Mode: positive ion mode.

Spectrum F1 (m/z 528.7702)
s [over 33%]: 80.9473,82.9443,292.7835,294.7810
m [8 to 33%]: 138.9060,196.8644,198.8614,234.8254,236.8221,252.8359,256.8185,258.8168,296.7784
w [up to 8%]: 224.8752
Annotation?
Likely inorganic or metal-containing ion. Estimated probability 0.80. Observed at 35 s.

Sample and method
Source given for the study: environmental samples
Mass spectrometer: LTQ Orbitrap Elite
This injection: extract: PPL solid-phase extraction; setting: surf zone; latitude and longitude as deposited: 32.54 N, 117.13 W; material: seawater or river water; method: LC-MS/MS positive mode, LTQ Orbitrap Elite; site: Border Field
Title: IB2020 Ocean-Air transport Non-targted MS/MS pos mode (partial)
